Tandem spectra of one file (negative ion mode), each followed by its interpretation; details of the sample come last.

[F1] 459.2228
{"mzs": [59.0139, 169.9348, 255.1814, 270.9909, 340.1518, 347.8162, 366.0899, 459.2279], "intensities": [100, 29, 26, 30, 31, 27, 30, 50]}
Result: Ion formula probably C22H35O10-. This ion alone may not settle the call. The spectrum may be mixed. It comes off at 146 s. Energy setting: 30.

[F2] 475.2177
{"mzs": [59.0139, 99.0444, 214.0499, 279.2332], "intensities": [13, 4, 5, 100], "annotation": ["C2H3O2-", "C5H7O2-", "", "C18H31O2- (loss of C4H4O9)"]}
Result: Ion formula probably C22H35O11-. This ion alone may not settle the call. The spectrum may be mixed. It comes off at 146 s. Energy setting: 30.

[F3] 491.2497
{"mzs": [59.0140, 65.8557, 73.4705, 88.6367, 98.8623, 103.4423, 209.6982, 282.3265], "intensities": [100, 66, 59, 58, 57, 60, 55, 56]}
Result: Ion formula probably C23H39O11-. This scan alone may not settle the call. Much of the strong signal is not assigned to this ion. The spectrum may be mixed. It comes off at 147 s. Energy setting: 30.

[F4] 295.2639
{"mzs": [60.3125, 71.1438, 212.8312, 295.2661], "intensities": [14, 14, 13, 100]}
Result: Ion formula C19H35O2-; adduct and structure open. This scan alone may not settle the call. The spectrum may be mixed. It comes off at 145 s. Energy setting: 30.

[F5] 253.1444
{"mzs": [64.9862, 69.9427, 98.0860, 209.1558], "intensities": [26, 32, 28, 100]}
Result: Ion formula C14H21O4-; adduct and structure open. This scan alone may not settle the call. The spectrum may be mixed. It comes off at 145 s. Energy setting: 30.

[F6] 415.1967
{"mzs": [56.9534, 59.0139, 73.0299, 80.0928, 87.0086, 87.0460, 143.0719, 200.8282, 231.9683, 274.8833], "intensities": [19, 100, 17, 18, 21, 21, 21, 17, 16, 18], "annotation": ["", "C2H3O2-", "C3H5O2-", "", "C3H3O3-", "C4H7O2-", "C7H11O3-", "", "", ""]}
Result: Ion formula C20H31O9-; adduct and structure open. This scan alone may not settle the call. The spectrum may be mixed. It comes off at 145 s. Energy setting: 30.

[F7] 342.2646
{"mzs": [59.0138, 126.4345, 141.5558, 275.1093], "intensities": [100, 8, 7, 7], "annotation": ["C2H3O2-", "", "", ""]}
Result: Ion formula C19H36NO4-; adduct and structure open. This scan alone may not settle the call. It comes off at 146 s. Energy setting: 30.

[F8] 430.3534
{"mzs": [59.0139, 90.9400, 191.2442, 192.0684, 319.0508], "intensities": [100, 23, 26, 22, 25], "annotation": ["C2H3O2-", "", "", "", ""]}
Result: Ion formula probably C24H48NO5-. This scan alone may not settle the call. It comes off at 146 s. Energy setting: 30.

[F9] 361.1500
{"mzs": [59.0139, 64.0791, 99.0449, 159.0686, 258.0854], "intensities": [100, 26, 31, 25, 25], "annotation": ["C2H3O2-", "", "C5H7O2-", "", ""]}
Result: Ion formula probably C16H25O9-. The spectrum may be mixed. It comes off at 145 s. Energy setting: 30.

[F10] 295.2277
{"mzs": [57.0346, 59.0138, 87.0085, 97.0659, 121.0298, 139.0765, 155.1447, 163.1132, 195.1396, 213.0768, 213.1138, 213.1494, 230.9859, 251.1673, 251.2024, 251.2388, 277.2184, 295.2284], "intensities": [1, 2, 2, 1, 1, 1, 1, 1, 1, 1, 1, 2, 1, 1, 1, 2, 2, 100], "annotation": ["C3H5O-", "C2H3O2-", "C3H3O3-", "C6H9O- (loss of C12H22O2)", "C7H5O2- (loss of C11H26O)", "C8H11O2- (loss of C10H20O)", "C10H19O- (loss of C8H12O2)", "C11H15O- (loss of C7H16O2)", "C12H19O2- (loss of C6H12O)", "", "", "C12H21O3- (loss of C6H10)", "", "", "C16H27O2- (loss of C2H4O)", "C17H31O- (loss of CO2)", "", "precursor"]}
Result: Likely formula C18H32O3 ([M-H]-, ion C18H31O3-). It comes off at 148 s. Energy setting: 30.

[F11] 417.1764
{"mzs": [59.0138, 87.0086, 97.0661, 121.0299, 330.2523], "intensities": [100, 18, 20, 20, 15], "annotation": ["C2H3O2-", "C3H3O3-", "C6H9O-", "C7H5O2-", ""]}
Result: Ion formula C19H29O10-; adduct and structure open. This scan alone may not settle the call. The spectrum may be mixed. It comes off at 147 s. Energy setting: 30.

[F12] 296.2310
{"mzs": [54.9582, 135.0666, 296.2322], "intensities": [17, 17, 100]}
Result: Ion formula C18H31O3-; adduct and structure open. What was isolated is the M+1 isotope of that ion. It comes off at 145 s. Energy setting: 30.

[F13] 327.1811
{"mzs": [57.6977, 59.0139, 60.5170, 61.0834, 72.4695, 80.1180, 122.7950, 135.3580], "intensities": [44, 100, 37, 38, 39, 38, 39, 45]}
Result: Ion formula probably C17H27O6-. This scan alone may not settle the call. The spectrum may be mixed. It comes off at 147 s. Energy setting: 30.

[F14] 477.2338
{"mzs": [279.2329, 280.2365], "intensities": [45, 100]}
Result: Ion formula probably C22H37O11-. This scan alone may not settle the call. Much of the strong signal is not assigned to this ion. The spectrum may be mixed. It comes off at 147 s. Energy setting: 30.

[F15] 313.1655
{"mzs": [59.0138, 83.4732, 174.5204, 295.2276], "intensities": [100, 30, 25, 40], "annotation": ["C2H3O2-", "", "", ""]}
Result: Ion formula probably C16H25O6-. This scan alone may not settle the call. The spectrum may be mixed. It comes off at 147 s. Energy setting: 30.

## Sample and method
Source: Caenorhabditis elegans
MS platform: Thermo Orbitrap ID-X Tribrid
Preparation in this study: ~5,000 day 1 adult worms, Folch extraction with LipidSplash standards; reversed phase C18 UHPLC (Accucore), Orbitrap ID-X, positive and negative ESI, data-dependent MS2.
Sample metadata: material: whole worms (day 1 adults); time: day 1 adult; method: negative mode lipidomics, C18; genotype: wild type; medium: NGM plates with OP50, 51 mM NaCl
Dataset: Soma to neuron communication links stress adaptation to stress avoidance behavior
